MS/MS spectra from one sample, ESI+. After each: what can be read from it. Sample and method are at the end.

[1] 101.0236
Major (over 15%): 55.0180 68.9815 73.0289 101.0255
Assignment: Composition C4H5O3+; not identified further. Retention 2.7 min.
Ranked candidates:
  Succinic acid, O=C(O)CCC(=O)O as [M+H-H2O]+: 30%
  Succinic anhydride, O=C1CCC(=O)O1 as [M+H]+: 6%
  other: 64%
Peak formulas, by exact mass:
  m/z 55.0180 C3H3O+ (loss of CH2O2)
  m/z 73.0289 C3H5O2+ (loss of CO)

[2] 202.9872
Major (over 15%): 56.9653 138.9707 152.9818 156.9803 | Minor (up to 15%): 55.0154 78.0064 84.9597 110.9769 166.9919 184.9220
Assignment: Reads as inorganic or metal-containing ion. Retention 2.8 min.

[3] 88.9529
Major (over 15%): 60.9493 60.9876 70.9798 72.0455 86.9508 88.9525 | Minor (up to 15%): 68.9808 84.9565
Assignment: Reads as inorganic or metal-containing ion. Retention 2.7 min.

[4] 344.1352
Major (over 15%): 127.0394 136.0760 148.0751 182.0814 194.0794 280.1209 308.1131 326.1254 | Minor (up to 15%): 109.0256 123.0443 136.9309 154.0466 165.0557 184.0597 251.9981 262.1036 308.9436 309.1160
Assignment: Composition C15H22NO8+; not identified further. This scan alone may not settle the call. Retention 2.8 min.
Peak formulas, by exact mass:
  m/z 123.0443 C7H7O2+
  m/z 127.0394 C6H7O3+
  m/z 136.0760 C8H10NO+
  m/z 148.0751 C9H10NO+
  m/z 165.0557 C9H9O3+
  m/z 182.0814 C9H12NO3+
  m/z 308.1131 C15H18NO6+ (loss of 2 H2O)

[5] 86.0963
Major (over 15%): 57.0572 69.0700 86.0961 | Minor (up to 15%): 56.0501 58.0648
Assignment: C5H12N+; most likely C5H11N as [M+H]+. No structure assigned. Retention 2.7 min.
Peak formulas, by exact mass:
  m/z 56.0501 C3H6N+ (loss of C2H6)
  m/z 58.0648 C3H8N+ (loss of C2H4)
  m/z 69.0700 C5H9+ (loss of NH3)
  m/z 86.0961 C5H12N+ precursor

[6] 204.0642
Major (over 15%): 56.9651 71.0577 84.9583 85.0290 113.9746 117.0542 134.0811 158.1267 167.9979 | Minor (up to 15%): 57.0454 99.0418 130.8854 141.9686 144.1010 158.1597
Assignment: Unknown. Retention 2.8 min.

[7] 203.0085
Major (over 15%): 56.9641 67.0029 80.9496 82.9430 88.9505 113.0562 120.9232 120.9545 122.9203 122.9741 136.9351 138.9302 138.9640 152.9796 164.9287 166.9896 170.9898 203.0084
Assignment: Reads as inorganic or metal-containing ion. Retention 2.7 min.

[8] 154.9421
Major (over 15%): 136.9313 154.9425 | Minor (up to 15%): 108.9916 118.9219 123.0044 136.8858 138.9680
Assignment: Reads as inorganic or metal-containing ion. Retention 2.7 min.

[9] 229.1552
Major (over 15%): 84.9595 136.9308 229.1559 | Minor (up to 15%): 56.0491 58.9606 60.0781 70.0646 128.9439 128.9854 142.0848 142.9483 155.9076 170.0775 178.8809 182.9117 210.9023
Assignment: Ion formula probably C11H21N2O3+. This scan alone may not settle the call. Retention 2.6 min.

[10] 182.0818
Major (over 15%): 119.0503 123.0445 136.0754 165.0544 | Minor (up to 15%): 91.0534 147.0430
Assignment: Composition C9H12NO3+; not identified further. This scan alone may not settle the call. Retention 2.8 min.
Peak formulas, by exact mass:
  m/z 119.0503 C8H7O+ (loss of CH5NO2)
  m/z 123.0445 C7H7O2+ (loss of C2H5NO)
  m/z 136.0754 C8H10NO+ (loss of CH2O2)
  m/z 165.0544 C9H9O3+ (loss of NH3)

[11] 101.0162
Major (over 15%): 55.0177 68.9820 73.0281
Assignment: No annotation. Retention 2.7 min.

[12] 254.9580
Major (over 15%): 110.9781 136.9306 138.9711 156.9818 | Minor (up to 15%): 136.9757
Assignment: Reads as inorganic or metal-containing ion. Retention 2.7 min.

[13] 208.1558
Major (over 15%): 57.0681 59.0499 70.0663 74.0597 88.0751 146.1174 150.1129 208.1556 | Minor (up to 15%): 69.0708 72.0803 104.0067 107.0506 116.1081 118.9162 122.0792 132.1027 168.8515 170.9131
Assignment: Composition C9H22NO4+; not identified further. This scan alone may not settle the call. Retention 2.5 min.
Ranked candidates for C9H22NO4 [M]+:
  tris(2-hydroxyethyl)-(2-hydroxypropyl)azanium, CC(O)C[N+](CCO)(CCO)CCO: 15%
  other: 85%
Peak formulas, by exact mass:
  m/z 59.0499 C3H7O+
  m/z 69.0708 C5H9+
  m/z 72.0803 C4H10N+
  m/z 74.0597 C3H8NO+
  m/z 88.0751 C4H10NO+
  m/z 116.1081 C6H14NO+ (loss of C3H8O3)
  m/z 132.1027 C6H14NO2+ (loss of C3H8O2)
  m/z 146.1174 C7H16NO2+ (loss of C2H6O2)
  m/z 150.1129 C6H16NO3+ (loss of C3H6O)
  m/z 208.1556 C9H22NO4+ precursor

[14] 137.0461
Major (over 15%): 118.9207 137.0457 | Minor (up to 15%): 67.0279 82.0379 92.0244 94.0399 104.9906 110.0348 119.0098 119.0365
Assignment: C5H5N4O+; most likely C5H4N4O as [M+H]+. No structure assigned. Retention 2.5 min.

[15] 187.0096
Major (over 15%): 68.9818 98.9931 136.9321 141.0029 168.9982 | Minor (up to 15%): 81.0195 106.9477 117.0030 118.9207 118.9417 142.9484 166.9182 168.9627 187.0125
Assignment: Losses from the precursor: H2O to 168.9982, CH2O2 to 141.0029. Retention 2.8 min.

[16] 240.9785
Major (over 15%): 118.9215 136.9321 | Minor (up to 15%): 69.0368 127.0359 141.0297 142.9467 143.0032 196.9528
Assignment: Reads as inorganic or metal-containing ion. Retention 2.9 min.

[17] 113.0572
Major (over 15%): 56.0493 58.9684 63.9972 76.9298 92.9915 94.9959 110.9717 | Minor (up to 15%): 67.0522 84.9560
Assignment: Losses from the precursor: CH2O2 to 67.0522. Retention 2.6 min.

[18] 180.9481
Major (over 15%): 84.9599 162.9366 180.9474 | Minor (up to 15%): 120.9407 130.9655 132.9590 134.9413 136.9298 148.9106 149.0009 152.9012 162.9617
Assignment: Reads as inorganic or metal-containing ion. Retention 2.6 min.

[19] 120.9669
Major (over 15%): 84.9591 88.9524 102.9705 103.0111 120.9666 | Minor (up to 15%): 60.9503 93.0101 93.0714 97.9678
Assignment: Reads as inorganic or metal-containing ion. Retention 2.8 min.

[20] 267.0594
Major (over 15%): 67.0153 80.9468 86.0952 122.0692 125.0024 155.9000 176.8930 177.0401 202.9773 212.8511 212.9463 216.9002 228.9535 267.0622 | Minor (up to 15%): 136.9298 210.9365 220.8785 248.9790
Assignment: Reads as inorganic or metal-containing ion. Retention 2.8 min.

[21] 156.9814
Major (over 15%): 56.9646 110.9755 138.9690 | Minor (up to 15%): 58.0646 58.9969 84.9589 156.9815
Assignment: Reads as inorganic or metal-containing ion. Retention 2.7 min.

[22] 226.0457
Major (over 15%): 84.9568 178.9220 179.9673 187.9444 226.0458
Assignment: Reads as inorganic or metal-containing ion. Retention 2.8 min.

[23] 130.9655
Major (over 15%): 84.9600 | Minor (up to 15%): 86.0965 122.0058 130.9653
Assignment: Losses from the precursor: CH2O2 to 84.9600. Retention 2.8 min.

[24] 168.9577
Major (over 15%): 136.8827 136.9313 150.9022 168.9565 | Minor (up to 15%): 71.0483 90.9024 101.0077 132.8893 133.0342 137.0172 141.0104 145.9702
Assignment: Reads as inorganic or metal-containing ion. Retention 2.6 min.

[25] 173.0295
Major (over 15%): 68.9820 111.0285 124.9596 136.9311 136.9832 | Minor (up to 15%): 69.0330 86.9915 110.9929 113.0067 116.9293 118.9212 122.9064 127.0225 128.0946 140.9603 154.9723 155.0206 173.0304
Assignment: Reads as inorganic or metal-containing ion. Retention 2.9 min.

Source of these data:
Organism: Mus musculus
Acquired on: 6545 Q-TOF LC/MS
Study design: Bronchoalveolar lavage fluid from mice with or without induced acute respiratory distress syndrome (ARDS) was profiled by untargeted LC-MS/MS. ARDS mice received sham, LPS, or engineered extracellular vesicles (IL4 or IL10) treatments, compared with healthy controls.
Extract: chloroform-methanol-water (1:3:1)
Treatment: no ARDS, untreated
Latitude and longitude as deposited: 40.00 N, 83.02 W
Material: bronchoalveolar lavage fluid
Health: healthy
Study: Untargeted metabolomics of mice BALF (treatment of ARDS with EVs) (POS mode 1E4 1E3)
